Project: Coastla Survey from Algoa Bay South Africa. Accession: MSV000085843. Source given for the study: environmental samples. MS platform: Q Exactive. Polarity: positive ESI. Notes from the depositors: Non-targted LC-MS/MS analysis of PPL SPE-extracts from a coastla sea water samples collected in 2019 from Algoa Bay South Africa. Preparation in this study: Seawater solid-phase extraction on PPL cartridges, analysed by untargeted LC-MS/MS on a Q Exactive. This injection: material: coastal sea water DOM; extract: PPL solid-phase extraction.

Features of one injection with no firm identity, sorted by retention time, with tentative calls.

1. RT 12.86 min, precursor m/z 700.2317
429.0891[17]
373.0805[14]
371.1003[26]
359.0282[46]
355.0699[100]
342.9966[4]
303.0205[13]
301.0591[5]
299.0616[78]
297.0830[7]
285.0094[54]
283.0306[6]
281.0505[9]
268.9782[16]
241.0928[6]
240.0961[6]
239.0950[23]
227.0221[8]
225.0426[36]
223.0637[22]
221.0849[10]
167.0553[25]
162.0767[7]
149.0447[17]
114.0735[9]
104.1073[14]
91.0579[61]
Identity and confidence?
Reads as siloxane background ion. (p = 0.95)

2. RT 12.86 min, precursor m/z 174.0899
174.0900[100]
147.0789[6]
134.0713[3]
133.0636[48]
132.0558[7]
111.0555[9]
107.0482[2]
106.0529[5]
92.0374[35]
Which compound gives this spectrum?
Precursor loses HCN to 147.0789. Low-mass fragments fit 134.0713 C7H8N3+, 132.0558 C7H6N3+.

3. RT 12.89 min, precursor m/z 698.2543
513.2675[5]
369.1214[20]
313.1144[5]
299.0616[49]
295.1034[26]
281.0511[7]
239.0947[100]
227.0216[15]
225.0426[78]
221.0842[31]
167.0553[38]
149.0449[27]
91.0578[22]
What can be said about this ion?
Reads as siloxane background ion. (p = 0.95)

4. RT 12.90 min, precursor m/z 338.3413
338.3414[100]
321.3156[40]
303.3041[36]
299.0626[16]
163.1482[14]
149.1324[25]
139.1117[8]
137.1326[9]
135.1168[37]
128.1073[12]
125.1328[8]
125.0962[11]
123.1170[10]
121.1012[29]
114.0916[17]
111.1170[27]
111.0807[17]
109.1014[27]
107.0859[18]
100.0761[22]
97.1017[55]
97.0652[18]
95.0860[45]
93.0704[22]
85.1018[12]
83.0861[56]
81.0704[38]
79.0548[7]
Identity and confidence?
C22H44NO+; most likely C22H43NO as [M+H]+. No structure assigned. (p = 0.98).
Assigned peaks: 79.0548 C6H7+ | 81.0704 C6H9+ | 83.0861 C6H11+ | 85.1018 C6H13+ | 93.0704 C7H9+ | 95.0860 C7H11+ | 97.0652 C6H9O+ | 97.1017 C7H13+ | 100.0761 C5H10NO+ | 107.0859 C8H11+ | 109.1014 C8H13+ | 111.0807 C7H11O+ | 111.1170 C8H15+ | 114.0916 C6H12NO+ | 121.1012 C9H13+ | 123.1170 C9H15+ | 125.0962 C8H13O+ | 125.1328 C9H17+ | 128.1073 C7H14NO+ | 135.1168 C10H15+ | 137.1326 C10H17+ | 139.1117 C9H15O+ | 149.1324 C11H17+ | 163.1482 C12H19+ | 321.3156 C22H41O+ (NH3 lost) | 338.3414 C22H44NO+ (precursor)

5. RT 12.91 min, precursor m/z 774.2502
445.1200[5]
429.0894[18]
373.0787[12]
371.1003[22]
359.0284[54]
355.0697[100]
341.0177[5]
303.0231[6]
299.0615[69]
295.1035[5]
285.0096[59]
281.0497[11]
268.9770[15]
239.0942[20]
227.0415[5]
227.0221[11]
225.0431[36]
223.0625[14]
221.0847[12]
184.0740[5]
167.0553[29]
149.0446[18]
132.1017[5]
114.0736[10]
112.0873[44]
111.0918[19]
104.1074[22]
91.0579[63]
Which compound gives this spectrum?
Low-mass fragments fit 149.0446 C5H9O5+, 112.0873 C5H10N3+, 111.0918 C6H11N2+, 104.1074 C5H14NO+. Often a marker: 104.1074 (choline); isomers are possible.

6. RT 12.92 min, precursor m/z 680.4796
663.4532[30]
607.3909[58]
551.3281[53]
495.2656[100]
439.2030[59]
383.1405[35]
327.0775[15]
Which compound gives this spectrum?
Likely Tris(2,4-di-tert-butylphenyl)phosphate, CC(C)(C)c1ccc(OP(=O)(Oc2ccc(C(C)(C)C)cc2C(C)(C)C)Oc2ccc(C(C)(C)C)cc2C(C)(C)C)c(C(C)(C)C)c1 (C42H63O4P, [M+NH4]+). (p = 0.84).
Structure candidates for C42H63O4P [M+NH4]+, most likely first: Tris(2,4-di-tert-butylphenyl)phosphate, CC(C)(C)c1ccc(OP(=O)(Oc2ccc(C(C)(C)C)cc2C(C)(C)C)Oc2ccc(C(C)(C)C)cc2C(C)(C)C)c(C(C)(C)C)c1, p=0.84 | none of these, p=0.16
Assigned peaks: 383.1405 C22H24O4P+ | 439.2030 C26H32O4P+ | 495.2656 C30H40O4P+ | 551.3281 C34H48O4P+ | 607.3909 C38H56O4P+ (C4H11N lost) | 663.4532 C42H64O4P+ (NH3 lost)

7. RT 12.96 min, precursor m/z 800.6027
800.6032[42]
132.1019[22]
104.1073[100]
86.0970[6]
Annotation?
Best ion formula, uncertain: C48H82NO8+.
Assigned peaks: 86.0970 C5H12N+ | 104.1073 C5H14NO+ | 132.1019 C6H14NO2+ | 800.6032 C48H82NO8+ (precursor)

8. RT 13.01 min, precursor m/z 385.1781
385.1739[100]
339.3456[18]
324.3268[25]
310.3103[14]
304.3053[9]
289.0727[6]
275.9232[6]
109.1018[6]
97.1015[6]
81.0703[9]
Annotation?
Low-mass fragments fit 109.1018 C8H13+, 97.1015 C7H13+, 81.0703 C6H9+.

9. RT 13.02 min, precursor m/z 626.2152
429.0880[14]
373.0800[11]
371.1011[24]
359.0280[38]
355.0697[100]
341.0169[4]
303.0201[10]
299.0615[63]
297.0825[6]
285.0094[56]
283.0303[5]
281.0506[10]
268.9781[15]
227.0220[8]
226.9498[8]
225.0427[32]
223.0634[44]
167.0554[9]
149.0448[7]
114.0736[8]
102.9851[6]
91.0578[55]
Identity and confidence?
Reads as siloxane background ion. (p = 0.95)

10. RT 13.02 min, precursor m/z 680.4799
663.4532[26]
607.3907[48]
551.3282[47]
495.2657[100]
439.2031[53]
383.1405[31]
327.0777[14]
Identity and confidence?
Likely Tris(2,4-di-tert-butylphenyl)phosphate, CC(C)(C)c1ccc(OP(=O)(Oc2ccc(C(C)(C)C)cc2C(C)(C)C)Oc2ccc(C(C)(C)C)cc2C(C)(C)C)c(C(C)(C)C)c1 (C42H63O4P, [M+NH4]+). Likely class: Organic phosphoric acids and derivatives. (p = 0.84).
Structure candidates for C42H63O4P [M+NH4]+, most likely first: Tris(2,4-di-tert-butylphenyl)phosphate, CC(C)(C)c1ccc(OP(=O)(Oc2ccc(C(C)(C)C)cc2C(C)(C)C)Oc2ccc(C(C)(C)C)cc2C(C)(C)C)c(C(C)(C)C)c1, p=0.84 | none of these, p=0.16
Assigned peaks: 383.1405 C22H24O4P+ | 439.2031 C26H32O4P+ | 495.2657 C30H40O4P+ | 551.3282 C34H48O4P+ | 607.3907 C38H56O4P+ (C4H11N lost) | 663.4532 C42H64O4P+ (NH3 lost)

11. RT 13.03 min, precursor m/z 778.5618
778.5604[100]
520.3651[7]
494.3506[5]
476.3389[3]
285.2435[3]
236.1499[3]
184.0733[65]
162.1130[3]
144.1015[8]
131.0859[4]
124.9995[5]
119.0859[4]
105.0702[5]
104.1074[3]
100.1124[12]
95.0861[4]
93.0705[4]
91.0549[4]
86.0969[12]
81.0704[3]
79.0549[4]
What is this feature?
Low-mass fragments fit 131.0859 C10H11+, 119.0859 C9H11+, 105.0702 C8H9+, 100.1124 C6H14N+, 95.0861 C7H11+, 93.0705 C7H9+, 91.0549 C7H7+, 86.0969 C5H12N+, 79.0549 C6H7+.

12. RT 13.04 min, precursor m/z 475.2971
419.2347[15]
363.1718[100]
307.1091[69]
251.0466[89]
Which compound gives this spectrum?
Tentatively bis(2,4-ditert-butylphenyl) hydrogen phosphate, CC(C)(C)c1ccc(OP(=O)(O)Oc2ccc(C(C)(C)C)cc2C(C)(C)C)c(C(C)(C)C)c1 (C28H43O4P, [M+H]+). Likely class: Organic phosphoric acids and derivatives. (p = 0.59).
Structure candidates for C28H43O4P [M+H]+, most likely first: bis(2,4-ditert-butylphenyl) hydrogen phosphate, CC(C)(C)c1ccc(OP(=O)(O)Oc2ccc(C(C)(C)C)cc2C(C)(C)C)c(C(C)(C)C)c1, p=0.59 | none of these, p=0.41
Assigned peaks: 251.0466 C12H12O4P+ | 307.1091 C16H20O4P+ | 363.1718 C20H28O4P+ | 419.2347 C24H36O4P+ (C4H8 lost)

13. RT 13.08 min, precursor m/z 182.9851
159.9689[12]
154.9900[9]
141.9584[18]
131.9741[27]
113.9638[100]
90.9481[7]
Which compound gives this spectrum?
Reads as inorganic or metal-containing ion. (p = 0.80)

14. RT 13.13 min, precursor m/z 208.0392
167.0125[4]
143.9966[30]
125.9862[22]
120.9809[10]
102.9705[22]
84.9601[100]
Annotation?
Reads as calcium adduct ion (CaC7H10N3O2+). (p = 0.80)

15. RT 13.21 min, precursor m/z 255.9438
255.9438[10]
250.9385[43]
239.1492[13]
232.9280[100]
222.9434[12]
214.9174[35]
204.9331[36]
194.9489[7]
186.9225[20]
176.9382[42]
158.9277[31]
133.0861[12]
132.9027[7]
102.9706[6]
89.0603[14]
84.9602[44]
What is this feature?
Reads as inorganic or metal-containing ion. (p = 0.80)

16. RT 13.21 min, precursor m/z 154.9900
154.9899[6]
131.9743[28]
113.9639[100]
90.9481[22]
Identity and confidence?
Reads as inorganic or metal-containing ion. (p = 0.80)

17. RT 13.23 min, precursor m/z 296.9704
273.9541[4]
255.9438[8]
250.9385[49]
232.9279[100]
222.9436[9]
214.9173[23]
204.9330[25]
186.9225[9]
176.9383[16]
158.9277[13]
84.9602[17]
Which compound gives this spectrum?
Reads as inorganic or metal-containing ion. (p = 0.80)

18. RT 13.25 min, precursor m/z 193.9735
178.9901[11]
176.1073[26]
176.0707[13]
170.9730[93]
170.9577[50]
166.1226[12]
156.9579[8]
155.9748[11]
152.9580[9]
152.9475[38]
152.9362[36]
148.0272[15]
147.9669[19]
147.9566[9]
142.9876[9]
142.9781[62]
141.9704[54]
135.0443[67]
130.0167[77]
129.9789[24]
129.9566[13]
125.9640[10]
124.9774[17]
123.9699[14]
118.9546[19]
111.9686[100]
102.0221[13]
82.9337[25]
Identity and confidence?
Reads as inorganic or metal-containing ion. (p = 0.80)

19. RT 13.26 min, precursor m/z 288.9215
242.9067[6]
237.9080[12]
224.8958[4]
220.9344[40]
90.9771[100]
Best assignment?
Reads as inorganic or metal-containing ion. (p = 0.80)
